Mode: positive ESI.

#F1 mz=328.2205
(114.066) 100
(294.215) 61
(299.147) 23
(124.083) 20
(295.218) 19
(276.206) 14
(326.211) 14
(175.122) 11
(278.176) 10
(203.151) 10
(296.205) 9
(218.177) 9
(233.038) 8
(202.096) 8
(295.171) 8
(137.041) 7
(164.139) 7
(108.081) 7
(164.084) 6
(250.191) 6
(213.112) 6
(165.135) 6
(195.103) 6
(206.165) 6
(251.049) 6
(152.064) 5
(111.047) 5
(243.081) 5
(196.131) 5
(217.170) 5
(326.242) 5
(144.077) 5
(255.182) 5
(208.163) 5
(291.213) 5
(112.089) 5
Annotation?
Low-mass fragments fit 108.081 C7H10N+. Tentative formulas, best first: C16H30N3O4+, score 0.11. RT 239 s.

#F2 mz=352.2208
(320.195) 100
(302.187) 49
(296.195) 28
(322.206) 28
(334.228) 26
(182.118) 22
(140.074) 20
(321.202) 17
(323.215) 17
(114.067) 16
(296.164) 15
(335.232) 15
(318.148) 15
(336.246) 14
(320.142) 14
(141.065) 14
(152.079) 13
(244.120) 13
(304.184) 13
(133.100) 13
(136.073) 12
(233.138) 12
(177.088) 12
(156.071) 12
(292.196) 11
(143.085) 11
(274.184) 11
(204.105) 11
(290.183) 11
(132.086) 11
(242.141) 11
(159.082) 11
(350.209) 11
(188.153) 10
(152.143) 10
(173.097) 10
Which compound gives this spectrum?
Mass differences fit CH4O to 320.195. Low-mass fragments fit 143.085 C11H11+. RT 232 s.

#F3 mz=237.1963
(166.158) 100 [C11H20N+ loss of C3H5NO]
(237.195) 89 [precursor]
(96.083) 39
(180.129) 34
(167.156) 18
(135.090) 17 [C8H11N2+]
(219.190) 12
(147.093) 12
(149.108) 11 [C9H13N2+ loss of C5H12O]
(122.059) 10 [C7H8NO+]
(97.081) 9
(193.169) 9 [C12H21N2+ loss of C2H4O]
(165.142) 8
(95.070) 8
(191.136) 8
(146.044) 8
(178.159) 7 [C12H20N+ loss of C2H5NO]
(119.083) 7
(167.084) 7
(162.122) 7
(133.066) 7
(134.101) 7
(150.104) 7
(177.128) 7 [C12H17O+ loss of C2H8N2]
(196.063) 6
(220.163) 6
(132.045) 6
(134.064) 6
(97.102) 6 [C7H13+]
(141.070) 6
(136.098) 6
(178.111) 5
(194.139) 5
(115.055) 5 [C9H7+]
(155.052) 5
(220.143) 5
Best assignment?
Ion C14H25N2O+, likely [M+H]+ of C14H24N2O; structure open. This scan alone may not settle the call. RT 241 s.

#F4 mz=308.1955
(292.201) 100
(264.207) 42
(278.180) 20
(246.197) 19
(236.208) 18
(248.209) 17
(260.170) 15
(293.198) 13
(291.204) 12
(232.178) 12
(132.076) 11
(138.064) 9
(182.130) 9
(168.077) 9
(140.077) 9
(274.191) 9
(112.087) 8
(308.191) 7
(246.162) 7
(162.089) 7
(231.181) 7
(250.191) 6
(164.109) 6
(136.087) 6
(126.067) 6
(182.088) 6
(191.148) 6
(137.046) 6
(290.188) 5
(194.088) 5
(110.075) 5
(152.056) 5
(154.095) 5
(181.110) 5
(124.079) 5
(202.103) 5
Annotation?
Mass differences fit CO2 to 264.207. Tentative formulas, best first: C16H26N3O3+, score 0.80. Top candidate: [M+H]+ of C16H25N3O3. If C16H26N3O3+: fragments: 264.207 C15H26N3O+, 250.191 C14H24N3O+, 246.197 C15H24N3+, 232.178 C14H22N3+, 168.077 C7H10N3O2+, 162.089 C10H12NO+, 136.087 C7H10N3+, 132.076 C4H10N3O2+, 112.087 C5H10N3+. RT 226 s.

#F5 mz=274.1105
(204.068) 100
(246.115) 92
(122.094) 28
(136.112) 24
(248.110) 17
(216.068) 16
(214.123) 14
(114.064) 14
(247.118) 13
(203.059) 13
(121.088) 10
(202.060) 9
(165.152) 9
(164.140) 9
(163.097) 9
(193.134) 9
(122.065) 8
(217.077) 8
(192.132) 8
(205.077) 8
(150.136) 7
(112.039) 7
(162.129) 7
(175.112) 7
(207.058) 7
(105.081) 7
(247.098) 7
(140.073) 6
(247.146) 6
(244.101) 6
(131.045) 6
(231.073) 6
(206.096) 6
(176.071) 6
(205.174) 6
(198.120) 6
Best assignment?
Mass differences fit CO to 246.115. Low-mass fragments fit 136.112 C9H14N+, 112.039 C5H6NO2+. RT 231 s.

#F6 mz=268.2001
(236.176) 100 [C13H22N3O+ loss of CH4O]
(165.138) 36 [C10H17N2+]
(268.200) 32 [precursor]
(208.182) 18
(237.175) 14
(210.158) 11 [C11H20N3O+ loss of C3H6O]
(155.142) 8 [C10H19O+]
(249.195) 7
(114.066) 7 [C4H8N3O+]
(235.177) 5
(250.198) 5
(152.079) 4
Best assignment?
Ion C14H26N3O2+, likely [M+H]+ of C14H25N3O2; structure open. RT 235 s.

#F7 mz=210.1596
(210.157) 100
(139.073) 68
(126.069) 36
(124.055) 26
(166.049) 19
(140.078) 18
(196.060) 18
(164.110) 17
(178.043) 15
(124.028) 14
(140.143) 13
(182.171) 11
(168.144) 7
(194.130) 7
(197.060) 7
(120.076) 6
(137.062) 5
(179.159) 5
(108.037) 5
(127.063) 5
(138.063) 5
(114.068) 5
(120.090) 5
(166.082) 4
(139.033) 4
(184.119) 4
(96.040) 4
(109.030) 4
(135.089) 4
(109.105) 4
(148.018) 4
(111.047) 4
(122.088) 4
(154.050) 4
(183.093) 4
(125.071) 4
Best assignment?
Low-mass fragments fit 140.143 C9H18N+. RT 228 s.

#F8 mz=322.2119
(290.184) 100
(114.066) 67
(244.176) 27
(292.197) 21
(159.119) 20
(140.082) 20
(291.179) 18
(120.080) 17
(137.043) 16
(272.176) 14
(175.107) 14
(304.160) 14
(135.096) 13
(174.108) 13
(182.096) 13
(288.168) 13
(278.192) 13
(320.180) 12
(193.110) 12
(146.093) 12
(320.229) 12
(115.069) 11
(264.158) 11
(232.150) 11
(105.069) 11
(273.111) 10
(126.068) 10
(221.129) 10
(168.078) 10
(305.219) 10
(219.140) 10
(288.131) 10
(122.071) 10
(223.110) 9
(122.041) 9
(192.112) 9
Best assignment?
Mass differences fit CH4O to 290.184. Tentative formulas, best first: C17H28N3O3+, score 0.67. Top candidate: [M+H]+ of C17H27N3O3. If C17H28N3O3+: fragment formulas: 290.184 C16H24N3O2+, 288.168 C16H22N3O2+, 272.176 C16H22N3O+, 264.158 C15H22NO3+, 221.129 C12H17N2O2+, 192.112 C10H14N3O+, 175.107 C7H15N2O3+, 146.093 C5H12N3O2+, 140.082 C6H10N3O+, 122.071 C6H8N3+, 120.080 C8H10N+, 114.066 C4H8N3O+, 105.069 C8H9+. RT 233 s.

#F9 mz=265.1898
(219.185) 100 [C14H23N2+ loss of CH2O2]
(265.189) 55 [precursor]
(138.127) 48 [C9H16N+]
(220.187) 23
(236.170) 16
(163.125) 12
(147.091) 11 [C9H11N2+]
(150.126) 11 [C10H16N+]
(234.163) 11
(96.080) 9 [C6H10N+]
(136.102) 9
(165.140) 8
(250.194) 5
(164.126) 5
(135.086) 5
(139.126) 4
(175.123) 4 [C11H15N2+ loss of C4H10O2]
What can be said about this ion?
Ion formula probably C15H25N2O2+. RT 238 s.

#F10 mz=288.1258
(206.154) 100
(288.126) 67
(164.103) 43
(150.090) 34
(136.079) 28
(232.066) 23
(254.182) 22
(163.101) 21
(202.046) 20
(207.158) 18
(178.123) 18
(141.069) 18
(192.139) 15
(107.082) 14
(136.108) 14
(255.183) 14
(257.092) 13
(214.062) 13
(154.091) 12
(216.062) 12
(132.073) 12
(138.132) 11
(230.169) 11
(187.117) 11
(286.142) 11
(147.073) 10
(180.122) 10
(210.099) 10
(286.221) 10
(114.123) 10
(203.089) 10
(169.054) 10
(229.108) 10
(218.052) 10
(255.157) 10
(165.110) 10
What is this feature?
Tentative formulas, best first: C13H22NO4S+, score 0.16. RT 239 s.

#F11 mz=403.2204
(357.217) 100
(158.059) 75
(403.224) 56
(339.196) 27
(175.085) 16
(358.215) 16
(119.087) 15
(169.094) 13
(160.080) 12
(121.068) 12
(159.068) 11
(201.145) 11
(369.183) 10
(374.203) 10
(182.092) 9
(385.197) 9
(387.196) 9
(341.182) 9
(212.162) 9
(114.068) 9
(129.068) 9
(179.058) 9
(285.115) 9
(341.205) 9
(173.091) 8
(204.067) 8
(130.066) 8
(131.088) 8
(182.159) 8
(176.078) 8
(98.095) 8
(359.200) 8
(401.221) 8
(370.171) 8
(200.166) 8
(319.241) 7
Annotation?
Ion formula probably C18H37NaO6P+. Another ion of the same compound would help confirm this. RT 232 s.

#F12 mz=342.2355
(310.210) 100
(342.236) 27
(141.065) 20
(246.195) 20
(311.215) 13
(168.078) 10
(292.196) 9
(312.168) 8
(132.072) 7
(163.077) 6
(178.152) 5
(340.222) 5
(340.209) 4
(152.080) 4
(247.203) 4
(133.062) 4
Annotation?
Mass differences fit CH4O to 310.210. Tentative formulas, best first: C17H32N3O4+, score 0.18. RT 245 s.

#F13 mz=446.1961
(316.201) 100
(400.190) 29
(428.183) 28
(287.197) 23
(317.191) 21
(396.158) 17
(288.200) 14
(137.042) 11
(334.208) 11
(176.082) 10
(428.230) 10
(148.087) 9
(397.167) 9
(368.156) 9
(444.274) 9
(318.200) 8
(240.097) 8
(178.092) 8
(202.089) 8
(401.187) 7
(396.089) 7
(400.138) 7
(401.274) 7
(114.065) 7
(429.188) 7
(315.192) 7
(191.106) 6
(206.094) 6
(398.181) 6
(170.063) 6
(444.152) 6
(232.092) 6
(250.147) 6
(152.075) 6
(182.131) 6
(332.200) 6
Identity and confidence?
Mass differences fit H2O to 428.183, CH2O2 to 400.190. Low-mass fragments fit 114.065 C4H8N3O+. Tentative formulas, best first: C19H32N3O7S+, score 0.19. RT 245 s.

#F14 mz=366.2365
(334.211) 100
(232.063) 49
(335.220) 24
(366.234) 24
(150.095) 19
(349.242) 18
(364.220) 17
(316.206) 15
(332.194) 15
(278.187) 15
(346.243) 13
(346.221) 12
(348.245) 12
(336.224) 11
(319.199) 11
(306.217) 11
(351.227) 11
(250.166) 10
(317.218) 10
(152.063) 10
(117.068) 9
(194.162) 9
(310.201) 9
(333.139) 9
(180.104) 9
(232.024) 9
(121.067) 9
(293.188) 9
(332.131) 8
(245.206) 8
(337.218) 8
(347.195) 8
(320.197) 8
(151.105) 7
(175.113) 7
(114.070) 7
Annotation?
Mass differences fit CH4O to 334.211, C2H4O2 to 306.217. RT 244 s.

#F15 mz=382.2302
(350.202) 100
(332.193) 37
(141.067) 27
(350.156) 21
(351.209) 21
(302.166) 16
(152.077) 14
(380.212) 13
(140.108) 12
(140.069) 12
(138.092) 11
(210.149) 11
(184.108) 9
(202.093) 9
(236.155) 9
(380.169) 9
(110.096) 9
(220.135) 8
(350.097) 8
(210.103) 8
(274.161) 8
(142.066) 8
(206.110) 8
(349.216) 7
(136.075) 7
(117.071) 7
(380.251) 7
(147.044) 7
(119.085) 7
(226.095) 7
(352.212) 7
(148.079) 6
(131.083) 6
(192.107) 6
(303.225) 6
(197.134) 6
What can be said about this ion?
Mass differences fit CH4O to 350.202. Low-mass fragments fit 119.085 C9H11+, 110.096 C7H12N+. RT 226 s.

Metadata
Source given for the study: animalia
Acquired on: maXis
Preparation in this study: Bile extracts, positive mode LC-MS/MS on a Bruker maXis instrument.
Method: positive mode LC-MS/MS, maXis
Material: intestine
Project: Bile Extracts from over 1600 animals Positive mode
Tags: Bile Acids, Animals, Bile Salts
Accession: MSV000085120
